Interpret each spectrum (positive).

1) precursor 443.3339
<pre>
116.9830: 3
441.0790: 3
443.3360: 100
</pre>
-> Tentative composition C23H48NaO6+. This scan alone may not settle the call. tR 7.7 min.

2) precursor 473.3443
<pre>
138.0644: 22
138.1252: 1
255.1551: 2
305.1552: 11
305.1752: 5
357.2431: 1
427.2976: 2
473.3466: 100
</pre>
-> Tentative composition C24H50NaO7+. tR 7.9 min.
Peak assignments: 255.1551 C12H24NaO4+; 305.1552 C12H26NaO7+; 473.3466 C24H50NaO7+ (precursor)
Structure candidates for C24H50O7 [M+Na]+, most likely first: Hexaethylene glycol monododecyl ether, CCCCCCCCCCCCOCCOCCOCCOCCOCCOCCO, p=0.24; other, p=0.76

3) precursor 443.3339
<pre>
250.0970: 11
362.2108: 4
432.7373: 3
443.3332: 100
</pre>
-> Tentative composition C23H48NaO6+. This scan alone may not settle the call. tR 7.7 min.

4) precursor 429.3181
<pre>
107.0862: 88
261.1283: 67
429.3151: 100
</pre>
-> Likely formula C22H46O6 ([M+Na]+, ion C22H46NaO6+). Likely class: Organooxygen compounds. This scan alone may not settle the call. tR 7.6 min.
Peak assignments: 107.0862 C8H11+; 261.1283 C10H22NaO6+; 429.3151 C22H46NaO6+ (precursor)
Structure candidates for C22H46O6 [M+Na]+, most likely first: Laureth-5, CCCCCCCCCCCCOCCOCCOCCOCCOCCO, p=0.18; CCCCCCCCCCC(C)OCCOCCOCCOCCOCCO, p=0.08; CCCCCCCCC(C)CCOCCOCCOCCOCCOCCO, p=0.04; other, p=0.70

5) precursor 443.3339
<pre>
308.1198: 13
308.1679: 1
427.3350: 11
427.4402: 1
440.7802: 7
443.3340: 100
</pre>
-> Tentative composition C23H48NaO6+. This scan alone may not settle the call. tR 7.6 min.

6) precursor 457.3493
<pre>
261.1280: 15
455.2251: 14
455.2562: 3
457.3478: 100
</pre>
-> Composition C24H50NaO6+; not identified further. This scan alone may not settle the call. tR 7.6 min.

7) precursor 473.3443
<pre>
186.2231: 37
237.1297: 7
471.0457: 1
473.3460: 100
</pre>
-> Tentative composition C24H50NaO7+. This scan alone may not settle the call. tR 7.6 min.

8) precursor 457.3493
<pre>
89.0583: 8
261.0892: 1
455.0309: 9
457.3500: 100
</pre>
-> Tentative composition C24H50NaO6+. This scan alone may not settle the call. tR 7.9 min.

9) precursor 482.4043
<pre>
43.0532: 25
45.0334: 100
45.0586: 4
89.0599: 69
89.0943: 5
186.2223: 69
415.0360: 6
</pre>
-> Tentative composition C25H56NO7+. tR 7.5 min.
Peak assignments: 43.0532 C3H7+; 45.0334 C2H5O+; 186.2223 C12H28N+

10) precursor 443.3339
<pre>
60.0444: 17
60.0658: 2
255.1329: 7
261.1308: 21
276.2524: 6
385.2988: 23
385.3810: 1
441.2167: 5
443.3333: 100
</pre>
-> Tentative composition C23H48NaO6+. This scan alone may not settle the call. tR 7.8 min.

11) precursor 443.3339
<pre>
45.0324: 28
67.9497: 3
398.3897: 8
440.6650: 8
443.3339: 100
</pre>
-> Tentative composition C23H48NaO6+. This scan alone may not settle the call. tR 7.7 min.
Peak assignments: 45.0324 C2H5O+; 443.3339 C23H48NaO6+ (precursor)
Structure candidates for C23H48O6 [M+Na]+, most likely first: 2-[2-[2-[2-(2-tridecoxyethoxy)ethoxy]ethoxy]ethoxy]ethanol, CCCCCCCCCCCCCOCCOCCOCCOCCOCCO, p=0.17; other, p=0.83

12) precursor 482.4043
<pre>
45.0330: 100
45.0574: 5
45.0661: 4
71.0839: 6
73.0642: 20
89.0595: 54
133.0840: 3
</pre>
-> Likely formula C25H52O7 ([M+NH4]+, ion C25H56NO7+). This scan alone may not settle the call. tR 7.7 min.
Peak assignments: 45.0330 C2H5O+; 73.0642 C4H9O+
Structure candidates for C25H52O7 [M+NH4]+, most likely first: CCCCCCCCCCCCCOCCOCCOCCOCCOCCOCCO, p=0.09; CCCCCCCCCCCC(C)OCCOCCOCCOCCOCCOCCO (in silico), p=0.05; other, p=0.86

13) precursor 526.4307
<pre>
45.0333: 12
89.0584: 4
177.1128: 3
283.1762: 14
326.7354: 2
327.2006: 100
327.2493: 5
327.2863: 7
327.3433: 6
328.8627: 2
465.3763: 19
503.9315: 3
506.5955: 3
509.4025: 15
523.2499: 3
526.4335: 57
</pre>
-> Likely formula C27H56O8 ([M+NH4]+, ion C27H60NO8+). Likely class: Organooxygen compounds. This scan alone may not settle the call. tR 7.5 min.
Peak assignments: 45.0333 C2H5O+; 327.2006 C14H31O8+; 465.3763 C25H53O7+ (loss of C2H7NO); 509.4025 C27H57O8+ (loss of NH3); 526.4335 C27H60NO8+ (precursor)

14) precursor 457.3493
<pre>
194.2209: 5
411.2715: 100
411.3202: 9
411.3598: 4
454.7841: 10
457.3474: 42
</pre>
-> Tentative composition C24H50NaO6+. This scan alone may not settle the call. tR 7.8 min.

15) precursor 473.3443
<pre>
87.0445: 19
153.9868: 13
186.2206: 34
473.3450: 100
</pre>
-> Tentative composition C24H50NaO7+. This scan alone may not settle the call. tR 7.8 min.

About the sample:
Sample origin: Thapsia garganica
Preparation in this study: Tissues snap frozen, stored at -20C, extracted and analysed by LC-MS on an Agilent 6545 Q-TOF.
Title: Thapsia Chemical Defense
Tags: Thapsia, Chemical defense, Thapsigargin, Nortrilobolide
